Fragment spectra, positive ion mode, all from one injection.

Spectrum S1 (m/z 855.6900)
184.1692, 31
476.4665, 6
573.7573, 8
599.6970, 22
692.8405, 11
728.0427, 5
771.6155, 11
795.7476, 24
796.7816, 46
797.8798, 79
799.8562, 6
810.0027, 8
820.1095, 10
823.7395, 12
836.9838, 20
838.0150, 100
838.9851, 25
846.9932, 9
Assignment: Tentative composition C49H94N2O7P+. What was isolated is the M+2 isotope of that ion. RT 67.5 min.

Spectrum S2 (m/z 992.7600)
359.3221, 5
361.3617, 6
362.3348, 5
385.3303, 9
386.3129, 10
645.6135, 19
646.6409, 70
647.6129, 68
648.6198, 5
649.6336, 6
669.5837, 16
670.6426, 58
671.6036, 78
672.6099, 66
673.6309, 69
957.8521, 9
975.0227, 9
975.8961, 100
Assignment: Tentative composition C65H100NO6+. Likely class: Glycerolipids. What was isolated is the M+2 isotope of that ion. RT 67.6 min.

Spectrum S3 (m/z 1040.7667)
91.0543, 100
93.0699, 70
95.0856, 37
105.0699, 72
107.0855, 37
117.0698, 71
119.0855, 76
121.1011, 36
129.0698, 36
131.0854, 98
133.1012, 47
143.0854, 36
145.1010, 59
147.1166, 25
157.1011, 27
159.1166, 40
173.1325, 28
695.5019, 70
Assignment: Tentative composition C69H102NO6+. RT 67.6 min.
Assigned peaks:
91.0543 C7H7+
93.0699 C7H9+
95.0856 C7H11+
105.0699 C8H9+
107.0855 C8H11+
117.0698 C9H9+
119.0855 C9H11+
121.1011 C9H13+
129.0698 C10H9+
131.0854 C10H11+
133.1012 C10H13+
143.0854 C11H11+
145.1010 C11H13+
147.1166 C11H15+
157.1011 C12H13+
159.1166 C12H15+
173.1325 C13H17+
695.5019 C47H67O4+

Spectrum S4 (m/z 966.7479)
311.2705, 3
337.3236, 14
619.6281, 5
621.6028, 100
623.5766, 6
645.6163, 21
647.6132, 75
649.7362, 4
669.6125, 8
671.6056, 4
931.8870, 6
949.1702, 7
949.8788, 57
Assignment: Composition C63H100NO6+; not identified further. Likely class: Glycerolipids. A better scan would help confirm this. RT 67.7 min.
Assigned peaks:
623.5766 C43H75O2+
645.6163 C43H81O3+
647.6132 C46H79O+
669.6125 C45H81O3+

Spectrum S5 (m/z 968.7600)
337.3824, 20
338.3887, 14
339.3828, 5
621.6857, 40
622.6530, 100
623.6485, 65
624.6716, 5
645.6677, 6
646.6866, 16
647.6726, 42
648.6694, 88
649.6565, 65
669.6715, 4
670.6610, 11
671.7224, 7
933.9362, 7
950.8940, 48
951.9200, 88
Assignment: Composition C63H100NO6+; not identified further. Likely class: Glycerolipids. What was isolated is the M+2 isotope of that ion. RT 67.8 min.

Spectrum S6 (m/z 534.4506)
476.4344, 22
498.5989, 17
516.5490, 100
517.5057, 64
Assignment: Tentative composition C33H60NO4+. A better scan would help confirm this. RT 67.8 min.

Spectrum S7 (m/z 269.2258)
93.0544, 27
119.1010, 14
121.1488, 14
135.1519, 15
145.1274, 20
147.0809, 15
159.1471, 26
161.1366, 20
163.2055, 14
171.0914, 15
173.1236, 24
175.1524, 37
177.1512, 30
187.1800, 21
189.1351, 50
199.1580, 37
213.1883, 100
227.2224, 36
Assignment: No formula scored well. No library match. RT 67.9 min.

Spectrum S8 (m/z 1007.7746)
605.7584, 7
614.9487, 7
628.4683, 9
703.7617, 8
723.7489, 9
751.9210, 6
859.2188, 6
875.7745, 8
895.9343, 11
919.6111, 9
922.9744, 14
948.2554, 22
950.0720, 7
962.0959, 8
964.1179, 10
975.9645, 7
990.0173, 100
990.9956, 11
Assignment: Tentative composition C65H103N2O6+. This ion alone may not settle the call. RT 67.9 min.

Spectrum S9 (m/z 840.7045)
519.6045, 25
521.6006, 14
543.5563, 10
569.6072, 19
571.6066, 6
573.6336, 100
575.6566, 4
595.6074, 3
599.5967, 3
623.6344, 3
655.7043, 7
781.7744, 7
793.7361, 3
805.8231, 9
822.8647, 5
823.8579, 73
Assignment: Tentative composition C53H94NO6+. RT 67.9 min.

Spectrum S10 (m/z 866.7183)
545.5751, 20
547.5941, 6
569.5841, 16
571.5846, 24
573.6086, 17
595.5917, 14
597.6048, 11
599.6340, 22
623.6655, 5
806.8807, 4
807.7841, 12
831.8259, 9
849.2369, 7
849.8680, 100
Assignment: Composition C55H96NO6+; not identified further. A better scan would help confirm this. RT 67.9 min.

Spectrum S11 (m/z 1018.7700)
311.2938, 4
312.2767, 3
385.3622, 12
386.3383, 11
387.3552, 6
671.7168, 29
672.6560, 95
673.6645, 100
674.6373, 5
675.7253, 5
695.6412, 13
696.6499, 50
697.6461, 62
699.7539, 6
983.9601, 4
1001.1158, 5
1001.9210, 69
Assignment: Tentative composition C67H102NO6+. What was isolated is the M+2 isotope of that ion. RT 68.0 min.

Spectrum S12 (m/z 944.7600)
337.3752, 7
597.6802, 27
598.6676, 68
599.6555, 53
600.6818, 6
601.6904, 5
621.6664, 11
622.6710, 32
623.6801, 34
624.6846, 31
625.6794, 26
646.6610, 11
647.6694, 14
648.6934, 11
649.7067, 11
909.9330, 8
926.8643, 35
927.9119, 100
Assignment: Tentative composition C61H100NO6+. What was isolated is the M+2 isotope of that ion. RT 68.1 min.

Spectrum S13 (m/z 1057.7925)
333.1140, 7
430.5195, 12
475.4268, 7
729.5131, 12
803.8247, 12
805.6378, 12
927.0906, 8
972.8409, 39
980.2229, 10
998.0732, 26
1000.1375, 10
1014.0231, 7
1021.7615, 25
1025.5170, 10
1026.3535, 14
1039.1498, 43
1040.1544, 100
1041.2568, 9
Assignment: Tentative composition C69H105N2O6+. This ion alone may not settle the call. RT 68.1 min.

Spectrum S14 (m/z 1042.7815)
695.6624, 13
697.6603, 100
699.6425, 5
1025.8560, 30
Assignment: C69H104NO6+; most likely C69H100O6 as [M+NH4]+. No structure assigned. A better scan would help confirm this. RT 68.1 min.
Assigned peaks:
695.6624 C47H85NO2+•
697.6603 C51H85+
699.6425 C50H83O+

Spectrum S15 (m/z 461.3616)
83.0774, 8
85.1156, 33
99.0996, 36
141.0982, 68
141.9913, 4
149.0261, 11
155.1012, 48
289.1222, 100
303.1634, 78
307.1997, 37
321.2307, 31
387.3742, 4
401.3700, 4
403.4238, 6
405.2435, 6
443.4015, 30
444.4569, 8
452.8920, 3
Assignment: Tentative composition C29H49O4+. A better scan would help confirm this. Some main peaks are unassigned, so the spectrum may be mixed. RT 68.1 min.

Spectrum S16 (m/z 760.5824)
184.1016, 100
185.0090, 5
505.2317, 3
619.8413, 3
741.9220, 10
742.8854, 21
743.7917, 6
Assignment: Tentative composition C42H83NO8P+. Likely class: Glycerophospholipids. RT 68.2 min.

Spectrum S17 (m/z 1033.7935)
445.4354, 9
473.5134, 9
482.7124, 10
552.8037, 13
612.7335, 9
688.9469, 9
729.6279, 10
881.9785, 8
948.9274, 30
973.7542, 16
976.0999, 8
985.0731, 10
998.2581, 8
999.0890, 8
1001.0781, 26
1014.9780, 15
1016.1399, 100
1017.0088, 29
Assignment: Tentative composition C67H105N2O6+. This ion alone may not settle the call. RT 68.3 min.

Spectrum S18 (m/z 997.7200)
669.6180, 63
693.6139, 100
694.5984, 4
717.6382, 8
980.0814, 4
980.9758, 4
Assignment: Tentative composition C65H98NaO6+. RT 68.4 min.

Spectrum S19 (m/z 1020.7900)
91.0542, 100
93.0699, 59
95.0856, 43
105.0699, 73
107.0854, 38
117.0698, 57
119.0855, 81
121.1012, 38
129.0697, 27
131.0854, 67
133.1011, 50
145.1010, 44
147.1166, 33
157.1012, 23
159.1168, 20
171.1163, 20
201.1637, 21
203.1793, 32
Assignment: Small ions: 159.1168 C12H15+, 157.1012 C12H13+, 147.1166 C11H15+, 145.1010 C11H13+, 133.1011 C10H13+, 131.0854 C10H11+, 129.0697 C10H9+, 121.1012 C9H13+, 119.0855 C9H11+, 117.0698 C9H9+, 107.0854 C8H11+, 105.0699 C8H9+, 95.0856 C7H11+, 93.0699 C7H9+, 91.0542 C7H7+. No formula scored well. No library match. RT 68.4 min.

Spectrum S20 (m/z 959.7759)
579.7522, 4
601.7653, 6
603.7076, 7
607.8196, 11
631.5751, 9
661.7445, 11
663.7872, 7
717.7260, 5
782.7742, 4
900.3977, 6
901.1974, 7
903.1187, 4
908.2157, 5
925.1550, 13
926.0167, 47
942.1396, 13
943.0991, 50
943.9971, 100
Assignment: Tentative composition C61H103N2O6+. This ion alone may not settle the call. Some main peaks are unassigned, so the spectrum may be mixed. RT 68.4 min.

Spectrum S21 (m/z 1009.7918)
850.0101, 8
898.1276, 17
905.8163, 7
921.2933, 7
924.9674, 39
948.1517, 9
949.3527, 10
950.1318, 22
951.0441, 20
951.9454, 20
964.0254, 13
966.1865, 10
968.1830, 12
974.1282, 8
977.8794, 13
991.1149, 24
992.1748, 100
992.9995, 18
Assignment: Tentative composition C65H105N2O6+. This ion alone may not settle the call. RT 68.5 min.

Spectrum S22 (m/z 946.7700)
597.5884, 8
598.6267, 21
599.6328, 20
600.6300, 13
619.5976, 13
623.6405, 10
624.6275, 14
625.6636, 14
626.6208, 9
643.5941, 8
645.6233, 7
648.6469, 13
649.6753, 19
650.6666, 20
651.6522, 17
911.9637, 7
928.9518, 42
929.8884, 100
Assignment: Tentative composition C61H102NO6+. What was isolated is the M+2 isotope of that ion. RT 68.5 min.

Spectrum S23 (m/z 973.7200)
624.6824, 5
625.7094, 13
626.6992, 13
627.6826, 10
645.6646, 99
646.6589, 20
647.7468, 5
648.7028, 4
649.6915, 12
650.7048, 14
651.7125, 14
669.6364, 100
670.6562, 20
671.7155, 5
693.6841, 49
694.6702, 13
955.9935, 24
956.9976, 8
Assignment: Composition C63H98NaO6+; not identified further. A better scan would help confirm this. RT 68.6 min.

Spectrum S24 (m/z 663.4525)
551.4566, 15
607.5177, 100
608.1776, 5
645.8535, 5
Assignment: Composition C42H64O4P+; not identified further. A better scan would help confirm this. Some main peaks are unassigned, so the spectrum may be mixed. RT 68.8 min.

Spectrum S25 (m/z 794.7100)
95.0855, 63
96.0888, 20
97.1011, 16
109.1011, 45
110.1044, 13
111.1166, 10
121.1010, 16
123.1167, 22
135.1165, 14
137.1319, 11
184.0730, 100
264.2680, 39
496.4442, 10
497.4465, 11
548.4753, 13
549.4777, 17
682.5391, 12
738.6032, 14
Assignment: Small ions: 137.1319 C10H17+, 135.1165 C10H15+, 123.1167 C9H15+, 121.1010 C9H13+, 111.1166 C8H15+, 109.1011 C8H13+, 97.1011 C7H13+, 95.0855 C7H11+. No formula scored well. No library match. RT 68.8 min.

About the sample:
Source: Mus musculus; MERS coronavirus
MS platform: LTQ Orbitrap Velos
Preparation in this study: MPLEx chloroform/methanol extraction of lung homogenate; lipid (organic) phase analysed by LC-MS/MS on an LTQ Orbitrap Velos, positive mode, HSS T3 column.
Study design: Lipidomics of lungs from hDPP4 transgenic mice infected with mouse-adapted icMERS-CoV at two doses, compared with mock-infected controls, sampled on days 2, 4 and 7. The study is part of a multi-omics compendium of host responses to viral infection.
Strain: C57BL/6J-hDPP4
Material: lung
Time: day 4
Dose: 5x10^6 pfu
Treatment: icMERS-CoV MA1 infection, 5x10^6 pfu
Method: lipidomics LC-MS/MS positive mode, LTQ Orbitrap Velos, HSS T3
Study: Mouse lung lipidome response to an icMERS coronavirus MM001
